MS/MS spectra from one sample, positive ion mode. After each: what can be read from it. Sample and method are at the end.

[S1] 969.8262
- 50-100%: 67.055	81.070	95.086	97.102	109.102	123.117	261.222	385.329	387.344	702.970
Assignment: Tentative composition C60H114KO6+. tR 1007 s.
Fragment ions: 67.055 C5H7+ | 81.070 C6H9+ | 95.086 C7H11+ | 97.102 C7H13+ | 109.102 C8H13+ | 123.117 C9H15+ | 261.222 C18H29O+

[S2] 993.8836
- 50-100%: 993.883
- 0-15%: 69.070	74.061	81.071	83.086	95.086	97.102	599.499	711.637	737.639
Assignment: Composition C63H118NaO6+; not identified further. Class: Glycerolipids. This ion alone may not settle the call. tR 1015 s.
Fragment ions: 69.070 C5H9+ | 81.071 C6H9+ | 83.086 C6H11+ | 95.086 C7H11+ | 97.102 C7H13+ | 993.883 C63H118NaO6+ precursor

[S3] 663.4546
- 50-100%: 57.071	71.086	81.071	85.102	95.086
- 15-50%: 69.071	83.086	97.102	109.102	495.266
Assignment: [M+H]+ of C42H63O4P; a weak lead is Tris(2,4-di-tert-butylphenyl)phosphate, CC(C)(C)c1ccc(OP(=O)(Oc2ccc(C(C)(C)C)cc2C(C)(C)C)Oc2ccc(C(C)(C)C)cc2C(C)(C)C)c(C(C)(C)C)c1 or something close to it. The spectrum may be mixed. tR 1021 s.
Fragment ions: 57.071 C4H9+ | 69.071 C5H9+ | 71.086 C5H11+ | 81.071 C6H9+ | 83.086 C6H11+ | 85.102 C6H13+ | 95.086 C7H11+ | 97.102 C7H13+ | 109.102 C8H13+
Possible structures for C42H63O4P [M+H]+ (probability): Tris(2,4-di-tert-butylphenyl)phosphate, CC(C)(C)c1ccc(OP(=O)(Oc2ccc(C(C)(C)C)cc2C(C)(C)C)Oc2ccc(C(C)(C)C)cc2C(C)(C)C)c(C(C)(C)C)c1, p=0.18 | tris(3,5-ditert-butylphenyl) phosphate, CC(C)(C)c1cc(OP(=O)(Oc2cc(C(C)(C)C)cc(C(C)(C)C)c2)Oc2cc(C(C)(C)C)cc(C(C)(C)C)c2)cc(C(C)(C)C)c1, p=0.04 | something else, p=0.78

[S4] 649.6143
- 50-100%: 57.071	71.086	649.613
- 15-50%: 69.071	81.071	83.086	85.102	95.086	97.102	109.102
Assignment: Tentative composition C42H81O4+. tR 1003 s.
Fragment ions: 57.071 C4H9+ | 69.071 C5H9+ | 71.086 C5H11+ | 81.071 C6H9+ | 83.086 C6H11+ | 85.102 C6H13+ | 95.086 C7H11+ | 97.102 C7H13+ | 109.102 C8H13+ | 649.613 C42H81O4+ precursor

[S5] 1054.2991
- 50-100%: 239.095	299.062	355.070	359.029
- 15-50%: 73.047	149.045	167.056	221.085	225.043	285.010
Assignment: Small ions: 149.045 C5H9O5+. tR 1006 s.

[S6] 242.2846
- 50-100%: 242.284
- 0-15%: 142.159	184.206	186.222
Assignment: Likely Tetrabutylammonium, CCCC[N+](CCCC)(CCCC)CCCC or a close isomer (C16H36N, [M]+). tR 1017 s.
Fragment ions: 142.159 C9H20N+ | 184.206 C12H26N+ (loss of C4H10) | 186.222 C12H28N+ (loss of C4H8) | 242.284 C16H36N+ precursor
Possible structures for C16H36N [M]+ (probability): Tetrabutylammonium, CCCC[N+](CCCC)(CCCC)CCCC, p=0.48 | something else, p=0.52

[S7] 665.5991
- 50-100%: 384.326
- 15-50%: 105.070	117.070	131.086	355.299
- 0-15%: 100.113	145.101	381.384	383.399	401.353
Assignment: Tentative composition C44H77N2O2+. tR 979 s.
Fragment ions: 100.113 C6H14N+ | 105.070 C8H9+ | 117.070 C9H9+ | 131.086 C10H11+ | 145.101 C11H13+ | 384.326 C26H42NO+
Possible structures for C44H76N2O2 [M+H]+ (probability): CCCCCCCCC=CCCCCCCCC(=O)NCc1cccc(CNC(=O)CCCCCCCC=CCCCCCCCC)c1, p=0.08 | CCCCCCCCC=CCCCCCCCC(=O)NCc1ccc(CNC(=O)CCCCCCCC=CCCCCCCCC)cc1, p=0.05 | something else, p=0.87

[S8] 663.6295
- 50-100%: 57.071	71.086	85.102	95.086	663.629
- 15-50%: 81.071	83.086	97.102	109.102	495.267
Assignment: Tentative composition C43H83O4+. tR 1022 s.
Fragment ions: 57.071 C4H9+ | 71.086 C5H11+ | 81.071 C6H9+ | 83.086 C6H11+ | 85.102 C6H13+ | 95.086 C7H11+ | 97.102 C7H13+ | 109.102 C8H13+ | 663.629 C43H83O4+ precursor

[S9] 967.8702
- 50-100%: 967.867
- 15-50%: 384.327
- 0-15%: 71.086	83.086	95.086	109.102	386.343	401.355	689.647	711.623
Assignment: Tentative composition C61H116NaO6+. Class: Glycerolipids. tR 1017 s.
Fragment ions: 71.086 C5H11+ | 83.086 C6H11+ | 95.086 C7H11+ | 109.102 C8H13+ | 967.867 C61H116NaO6+ precursor

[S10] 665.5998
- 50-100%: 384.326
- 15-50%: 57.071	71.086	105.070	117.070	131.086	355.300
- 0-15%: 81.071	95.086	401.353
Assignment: Tentative composition C44H77N2O2+. tR 1028 s.
Fragment ions: 57.071 C4H9+ | 71.086 C5H11+ | 81.071 C6H9+ | 95.086 C7H11+ | 105.070 C8H9+ | 117.070 C9H9+ | 131.086 C10H11+ | 384.326 C26H42NO+
Possible structures for C44H76N2O2 [M+H]+ (probability): CCCCCCCCC=CCCCCCCCC(=O)NCc1cccc(CNC(=O)CCCCCCCC=CCCCCCCCC)c1, p=0.08 | CCCCCCCCC=CCCCCCCCC(=O)NCc1ccc(CNC(=O)CCCCCCCC=CCCCCCCCC)cc1, p=0.05 | something else, p=0.87

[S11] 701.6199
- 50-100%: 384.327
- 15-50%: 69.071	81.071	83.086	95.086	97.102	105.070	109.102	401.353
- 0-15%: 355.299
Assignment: Candidate ion formulas, none certain: C44H81N2O4+ (score 0.70, explains 84%). Assuming C44H81N2O4+: fragment formulas: 401.353 C26H45N2O+, 384.327 C26H42NO+, 109.102 C8H13+, 105.070 C8H9+, 97.102 C7H13+, 95.086 C7H11+, 83.086 C6H11+, 81.071 C6H9+, 69.071 C5H9+. tR 1002 s.

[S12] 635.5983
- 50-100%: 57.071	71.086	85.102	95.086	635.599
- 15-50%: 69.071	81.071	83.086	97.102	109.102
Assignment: Tentative composition C41H79O4+. Class: Glycerolipids. tR 998 s.
Fragment ions: 57.071 C4H9+ | 69.071 C5H9+ | 71.086 C5H11+ | 81.071 C6H9+ | 83.086 C6H11+ | 85.102 C6H13+ | 95.086 C7H11+ | 97.102 C7H13+ | 109.102 C8H13+ | 635.599 C41H79O4+ precursor

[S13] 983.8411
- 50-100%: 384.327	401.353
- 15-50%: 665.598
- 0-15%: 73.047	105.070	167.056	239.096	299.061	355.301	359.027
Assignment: Composition C61H116KO6+; not identified further. This ion alone may not settle the call. The spectrum may be mixed. tR 1022 s.

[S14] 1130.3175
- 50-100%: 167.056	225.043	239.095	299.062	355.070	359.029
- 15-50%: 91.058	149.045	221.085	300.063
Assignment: Small ions: 149.045 C5H9O5+. tR 1028 s.

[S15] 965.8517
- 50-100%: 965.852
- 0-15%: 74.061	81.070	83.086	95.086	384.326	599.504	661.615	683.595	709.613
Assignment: Ion C61H114NaO6+, likely [M+Na]+ of C61H114O6; structure open. Class: Glycerolipids. A better scan would help confirm this. tR 986 s.
Fragment ions: 81.070 C6H9+ | 83.086 C6H11+ | 95.086 C7H11+ | 709.613 C45H82NaO4+ | 965.852 C61H114NaO6+ precursor

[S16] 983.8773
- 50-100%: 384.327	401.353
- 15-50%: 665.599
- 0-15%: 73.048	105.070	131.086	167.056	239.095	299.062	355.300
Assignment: Small ions: 131.086 C10H11+, 105.070 C8H9+. tR 1003 s.

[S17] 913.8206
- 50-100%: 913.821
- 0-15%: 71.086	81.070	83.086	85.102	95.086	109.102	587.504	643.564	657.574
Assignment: Ion C57H110NaO6+, likely [M+Na]+ of C57H110O6; structure open. Class: Glycerolipids. A better scan would help confirm this. tR 988 s.
Fragment ions: 71.086 C5H11+ | 81.070 C6H9+ | 83.086 C6H11+ | 85.102 C6H13+ | 95.086 C7H11+ | 109.102 C8H13+ | 587.504 C36H68NaO4+ | 913.821 C57H110NaO6+ precursor

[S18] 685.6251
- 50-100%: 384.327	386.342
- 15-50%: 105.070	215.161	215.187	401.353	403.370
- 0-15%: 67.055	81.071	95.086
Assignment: Tentative composition C44H81N2O3+. tR 1033 s.
Fragment ions: 67.055 C5H7+ | 81.071 C6H9+ | 95.086 C7H11+ | 105.070 C8H9+ | 384.327 C26H42NO+ | 403.370 C26H47N2O+

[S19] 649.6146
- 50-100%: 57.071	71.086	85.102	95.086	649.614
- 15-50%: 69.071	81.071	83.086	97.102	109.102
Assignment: Tentative composition C42H81O4+. tR 1036 s.
Fragment ions: 57.071 C4H9+ | 69.071 C5H9+ | 71.086 C5H11+ | 81.071 C6H9+ | 83.086 C6H11+ | 85.102 C6H13+ | 95.086 C7H11+ | 97.102 C7H13+ | 109.102 C8H13+ | 649.614 C42H81O4+ precursor

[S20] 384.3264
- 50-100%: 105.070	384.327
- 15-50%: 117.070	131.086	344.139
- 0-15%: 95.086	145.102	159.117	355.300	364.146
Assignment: Tentative composition C26H42NO+. tR 1033 s.
Fragment ions: 95.086 C7H11+ | 105.070 C8H9+ | 117.070 C9H9+ | 131.086 C10H11+ | 145.102 C11H13+ | 159.117 C12H15+ | 355.300 C25H39O+ (loss of CH3N) | 384.327 C26H42NO+ precursor

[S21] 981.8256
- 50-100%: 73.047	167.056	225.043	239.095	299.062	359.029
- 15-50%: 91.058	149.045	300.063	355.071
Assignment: Small ions: 149.045 C5H9O5+. tR 988 s.

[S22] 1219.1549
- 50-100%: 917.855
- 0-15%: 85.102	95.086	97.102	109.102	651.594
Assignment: Tentative composition C77H152NO8+. tR 1019 s.
Fragment ions: 85.102 C6H13+ | 95.086 C7H11+ | 97.102 C7H13+ | 109.102 C8H13+ | 917.855 C59H113O6+
Possible structures for C77H148O8 [M+NH4]+ (probability): CCCCCCCCCCCCCCCCCC(=O)OCC(COC(=O)CCCCCCCCCCCCCCCCC)(COC(=O)CCCCCCCCCCCCCCCCC)COC(=O)CCCCCCCCCCCCCCCCC, p=0.38 | CC(C)CCCCCCCCCCCCCCC(=O)OCC(COC(=O)CCCCCCCCCCCCCCC(C)C)(COC(=O)CCCCCCCCCCCCCCC(C)C)COC(=O)CCCCCCCCCCCCCCC(C)C, p=0.10 | CCCCCCCCCCCCCCCC(C)C(=O)OCC(COC(=O)C(C)CCCCCCCCCCCCCCC)(COC(=O)C(C)CCCCCCCCCCCCCCC)COC(=O)C(C)CCCCCCCCCCCCCCC, p=0.03 | something else, p=0.49

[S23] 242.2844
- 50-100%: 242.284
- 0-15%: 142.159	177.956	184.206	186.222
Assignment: Likely Tetrabutylammonium, CCCC[N+](CCCC)(CCCC)CCCC or a close isomer (C16H36N, [M]+). Class: Organonitrogen compounds. tR 980 s.
Fragment ions: 142.159 C9H20N+ | 184.206 C12H26N+ (loss of C4H10) | 186.222 C12H28N+ (loss of C4H8) | 242.284 C16H36N+ precursor
Possible structures for C16H36N [M]+ (probability): Tetrabutylammonium, CCCC[N+](CCCC)(CCCC)CCCC, p=0.48 | something else, p=0.52

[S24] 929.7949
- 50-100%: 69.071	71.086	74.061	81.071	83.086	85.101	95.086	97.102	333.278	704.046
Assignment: Composition C57H110KO6+; not identified further. Class: Glycerolipids. This ion alone may not settle the call. tR 995 s.
Fragment ions: 69.071 C5H9+ | 71.086 C5H11+ | 81.071 C6H9+ | 83.086 C6H11+ | 85.101 C6H13+ | 95.086 C7H11+ | 97.102 C7H13+

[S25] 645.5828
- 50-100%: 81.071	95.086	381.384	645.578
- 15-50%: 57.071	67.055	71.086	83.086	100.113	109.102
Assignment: Small ions: 109.102 C8H13+, 100.113 C6H14N+, 95.086 C7H11+, 83.086 C6H11+, 81.071 C6H9+, 71.086 C5H11+, 67.055 C5H7+, 57.071 C4H9+. tR 980 s.

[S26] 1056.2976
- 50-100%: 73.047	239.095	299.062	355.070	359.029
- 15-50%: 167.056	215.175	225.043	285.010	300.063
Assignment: Unassigned. tR 994 s.

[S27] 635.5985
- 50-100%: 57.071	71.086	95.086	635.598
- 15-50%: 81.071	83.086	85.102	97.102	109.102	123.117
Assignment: Tentative composition C41H79O4+. Class: Glycerolipids. tR 1022 s.
Fragment ions: 57.071 C4H9+ | 71.086 C5H11+ | 81.071 C6H9+ | 83.086 C6H11+ | 85.102 C6H13+ | 95.086 C7H11+ | 97.102 C7H13+ | 109.102 C8H13+ | 123.117 C9H15+ | 635.598 C41H79O4+ precursor

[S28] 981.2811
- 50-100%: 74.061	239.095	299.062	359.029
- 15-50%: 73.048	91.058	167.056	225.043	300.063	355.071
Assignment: Small ions: 74.061 C3H8NO+. tR 1011 s.

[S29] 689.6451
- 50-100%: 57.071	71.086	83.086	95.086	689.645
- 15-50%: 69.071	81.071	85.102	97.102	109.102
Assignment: Tentative composition C45H85O4+. tR 1025 s.
Fragment ions: 57.071 C4H9+ | 69.071 C5H9+ | 71.086 C5H11+ | 81.071 C6H9+ | 83.086 C6H11+ | 85.102 C6H13+ | 95.086 C7H11+ | 97.102 C7H13+ | 109.102 C8H13+ | 689.645 C45H85O4+ precursor

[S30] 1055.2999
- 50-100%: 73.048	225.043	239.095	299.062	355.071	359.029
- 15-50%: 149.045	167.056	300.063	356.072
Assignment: Small ions: 149.045 C5H9O5+. tR 1018 s.

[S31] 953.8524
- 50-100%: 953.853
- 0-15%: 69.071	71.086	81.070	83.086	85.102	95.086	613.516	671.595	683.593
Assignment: Tentative composition C60H114NaO6+. A better scan would help confirm this. tR 1001 s.
Fragment ions: 69.071 C5H9+ | 71.086 C5H11+ | 81.070 C6H9+ | 83.086 C6H11+ | 85.102 C6H13+ | 95.086 C7H11+ | 953.853 C60H114NaO6+ precursor

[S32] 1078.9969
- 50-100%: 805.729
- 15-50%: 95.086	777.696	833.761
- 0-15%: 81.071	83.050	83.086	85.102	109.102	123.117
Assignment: Small ions: 123.117 C9H15+, 109.102 C8H13+, 95.086 C7H11+, 85.102 C6H13+, 83.086 C6H11+, 83.050 C5H7O+, 81.071 C6H9+. tR 1028 s.

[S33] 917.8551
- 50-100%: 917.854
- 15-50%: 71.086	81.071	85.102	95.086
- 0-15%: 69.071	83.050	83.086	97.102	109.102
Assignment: Tentative composition C59H113O6+. tR 1030 s.
Fragment ions: 69.071 C5H9+ | 71.086 C5H11+ | 81.071 C6H9+ | 83.050 C5H7O+ | 83.086 C6H11+ | 85.102 C6H13+ | 95.086 C7H11+ | 97.102 C7H13+ | 109.102 C8H13+ | 917.854 C59H113O6+ precursor

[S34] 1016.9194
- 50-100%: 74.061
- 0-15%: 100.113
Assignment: Small ions: 100.113 C6H14N+, 74.061 C3H8NO+. tR 991 s.

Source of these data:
Sample origin: Danio rerio
Mass spectrometer: Thermo Q Exactive HF-X Orbitrap
Method: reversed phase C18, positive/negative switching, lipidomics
Time: 4 weeks
Genotype: tango2 mutant
Material: muscle
Run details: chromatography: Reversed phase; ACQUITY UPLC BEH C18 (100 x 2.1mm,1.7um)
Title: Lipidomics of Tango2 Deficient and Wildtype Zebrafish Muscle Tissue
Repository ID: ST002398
